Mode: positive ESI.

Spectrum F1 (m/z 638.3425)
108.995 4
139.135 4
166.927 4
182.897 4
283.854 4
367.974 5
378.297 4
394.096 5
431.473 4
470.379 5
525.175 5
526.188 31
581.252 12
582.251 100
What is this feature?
Best ion formula, uncertain: C33H54NO7P2+. Another ion of the same compound would help confirm this. Some main peaks are unassigned, so the spectrum may be mixed. Retention 3087 s.

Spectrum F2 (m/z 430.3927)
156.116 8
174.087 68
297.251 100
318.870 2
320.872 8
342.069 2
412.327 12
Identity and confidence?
Ion formula C25H52NO4+; adduct and structure open. This scan alone may not settle the call. Retention 3027 s.

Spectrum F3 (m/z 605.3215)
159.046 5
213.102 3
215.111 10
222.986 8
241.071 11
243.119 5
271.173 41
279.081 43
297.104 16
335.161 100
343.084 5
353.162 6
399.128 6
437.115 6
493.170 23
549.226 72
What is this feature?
Ion formula C33H51O6P2+; adduct and structure open. This scan alone may not settle the call. Retention 3010 s.

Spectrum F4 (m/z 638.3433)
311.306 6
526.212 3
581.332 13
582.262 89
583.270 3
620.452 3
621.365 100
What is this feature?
Best ion formula, uncertain: C33H54NO7P2+. Another ion of the same compound would help confirm this. Some main peaks are unassigned, so the spectrum may be mixed. Retention 2833 s.

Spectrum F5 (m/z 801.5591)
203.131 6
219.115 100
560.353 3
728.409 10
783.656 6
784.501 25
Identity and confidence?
Best ion formula, uncertain: C48H73N4O6+. Another ion of the same compound would help confirm this. Retention 2818 s.
Fragment ions: 219.115 = C12H15N2O2+ | 203.131 = C11H15N4+

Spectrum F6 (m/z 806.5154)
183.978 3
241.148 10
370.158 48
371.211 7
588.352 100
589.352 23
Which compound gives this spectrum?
C48H69N3NaO6+; most likely C48H69N3O6 as [M+Na]+. No structure assigned. Likely class: Benzene and substituted derivatives. This scan alone may not settle the call. Retention 3064 s.
Chance of each structure for C48H69N3O6 [M+Na]+: 30% Irganox 3114, CC(C)(C)c1cc(Cn2c(=O)n(Cc3cc(C(C)(C)C)c(O)c(C(C)(C)C)c3)c(=O)n(Cc3cc(C(C)(C)C)c(O)c(C(C)(C)C)c3)c2=O)cc(C(C)(C)C)c1O | 70% none of these
Fragment ions: 588.352 = C38H47NNaO3+ | 371.211 = C23H28N2NaO+

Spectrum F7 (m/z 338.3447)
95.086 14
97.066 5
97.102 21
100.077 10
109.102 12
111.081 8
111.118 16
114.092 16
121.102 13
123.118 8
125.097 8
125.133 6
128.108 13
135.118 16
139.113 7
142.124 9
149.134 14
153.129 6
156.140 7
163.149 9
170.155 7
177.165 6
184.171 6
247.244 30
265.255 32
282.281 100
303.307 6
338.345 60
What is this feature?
C22H44NO+; most likely C22H43NO as [M+H]+. No structure assigned. Retention 2913 s.
Chance of each structure for C22H43NO [M+H]+: 12% N-tert-butyloctadec-9-enamide, CCCCCCCCC=CCCCCCCCC(=O)NC(C)(C)C | 88% none of these
Fragment ions: 338.345 = C22H44NO+ (precursor) | 303.307 = C22H39+ (H2O + NH3 lost) | 282.281 = C18H36NO+ (C4H8 lost) | 265.255 = C18H33O+ (C4H11N lost) | 184.171 = C11H22NO+ | 177.165 = C13H21+ | 170.155 = C10H20NO+ | 163.149 = C12H19+ | 156.140 = C9H18NO+ | 153.129 = C10H17O+ | 149.134 = C11H17+ | 142.124 = C8H16NO+ | 139.113 = C9H15O+ | 135.118 = C10H15+ | 128.108 = C7H14NO+ | 125.133 = C9H17+ | 125.097 = C8H13O+ | 123.118 = C9H15+ | 121.102 = C9H13+ | 114.092 = C6H12NO+ | 111.118 = C8H15+ | 111.081 = C7H11O+ | 109.102 = C8H13+ | 100.077 = C5H10NO+ | 97.102 = C7H13+ | 97.066 = C6H9O+ | 95.086 = C7H11+

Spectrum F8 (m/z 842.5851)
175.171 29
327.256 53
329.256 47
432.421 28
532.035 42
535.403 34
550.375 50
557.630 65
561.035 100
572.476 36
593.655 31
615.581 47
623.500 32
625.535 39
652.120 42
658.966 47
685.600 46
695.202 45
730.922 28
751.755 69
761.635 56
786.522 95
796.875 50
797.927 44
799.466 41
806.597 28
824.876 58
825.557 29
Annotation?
Losses from the precursor: NH3 to 825.557, C4H8 to 786.522. Formula: undetermined. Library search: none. Retention 2841 s.

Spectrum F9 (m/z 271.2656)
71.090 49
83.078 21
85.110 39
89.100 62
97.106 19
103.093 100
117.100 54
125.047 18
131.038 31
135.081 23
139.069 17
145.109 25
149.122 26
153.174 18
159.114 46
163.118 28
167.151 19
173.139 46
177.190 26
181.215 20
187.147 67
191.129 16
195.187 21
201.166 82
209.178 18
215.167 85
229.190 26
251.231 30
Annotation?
Ion formula C17H35O2+; adduct and structure open. This scan alone may not settle the call. Some main peaks are unassigned, so the spectrum may be mixed. Retention 3076 s.

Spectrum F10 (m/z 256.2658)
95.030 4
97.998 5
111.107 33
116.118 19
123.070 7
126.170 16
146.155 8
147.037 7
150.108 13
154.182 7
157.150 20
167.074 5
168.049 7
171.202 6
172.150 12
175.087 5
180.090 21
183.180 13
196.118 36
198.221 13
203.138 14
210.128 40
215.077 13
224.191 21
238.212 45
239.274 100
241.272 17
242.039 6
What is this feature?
Best ion formula, uncertain: C16H34NO+. Some main peaks are unassigned, so the spectrum may be mixed. Retention 3015 s.

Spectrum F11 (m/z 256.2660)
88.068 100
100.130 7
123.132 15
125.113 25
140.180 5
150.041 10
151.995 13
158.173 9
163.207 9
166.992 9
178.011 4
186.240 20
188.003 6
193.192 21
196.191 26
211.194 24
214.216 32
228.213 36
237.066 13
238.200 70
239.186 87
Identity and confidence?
Best ion formula, uncertain: C16H34NO+. This scan alone may not settle the call. Some main peaks are unassigned, so the spectrum may be mixed. Retention 2826 s.

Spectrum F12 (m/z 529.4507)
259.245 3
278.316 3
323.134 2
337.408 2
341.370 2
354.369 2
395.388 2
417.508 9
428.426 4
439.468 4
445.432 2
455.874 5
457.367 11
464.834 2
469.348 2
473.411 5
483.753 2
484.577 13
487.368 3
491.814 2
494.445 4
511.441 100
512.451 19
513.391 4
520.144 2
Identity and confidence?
Best ion formula, uncertain: C31H61O6+. Retention 3030 s.
Fragment ions: 511.441 = C31H59O5+ (H2O lost)

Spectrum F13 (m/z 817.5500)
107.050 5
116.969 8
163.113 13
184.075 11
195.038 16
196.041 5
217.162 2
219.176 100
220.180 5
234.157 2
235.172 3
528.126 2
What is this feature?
Low-mass fragments fit 163.113 C11H15O+, 107.050 C7H7O+. Formula: undetermined. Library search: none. Retention 3083 s.

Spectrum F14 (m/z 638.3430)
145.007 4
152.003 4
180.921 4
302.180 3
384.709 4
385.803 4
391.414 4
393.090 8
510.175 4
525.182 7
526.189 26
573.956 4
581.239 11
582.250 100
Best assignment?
Best ion formula, uncertain: C33H54NO7P2+. Another ion of the same compound would help confirm this. Some main peaks are unassigned, so the spectrum may be mixed. Retention 3020 s.

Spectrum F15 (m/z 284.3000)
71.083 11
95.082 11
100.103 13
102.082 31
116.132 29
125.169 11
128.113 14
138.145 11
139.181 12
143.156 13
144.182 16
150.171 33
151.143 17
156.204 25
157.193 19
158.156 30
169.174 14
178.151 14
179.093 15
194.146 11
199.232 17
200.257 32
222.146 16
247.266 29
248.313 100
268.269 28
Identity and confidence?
Formula: undetermined. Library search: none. Retention 2933 s.

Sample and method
Species: Mus musculus
Mass spectrometer: LTQ Orbitrap Velos
Study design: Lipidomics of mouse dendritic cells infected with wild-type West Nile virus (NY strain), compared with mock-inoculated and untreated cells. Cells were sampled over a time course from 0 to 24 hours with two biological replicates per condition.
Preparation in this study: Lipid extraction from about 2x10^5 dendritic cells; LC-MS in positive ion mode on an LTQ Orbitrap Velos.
This injection: method: lipidomics, positive mode, LTQ Orbitrap Velos; time: 0 h; treatment: untreated; material: dendritic cells
Study: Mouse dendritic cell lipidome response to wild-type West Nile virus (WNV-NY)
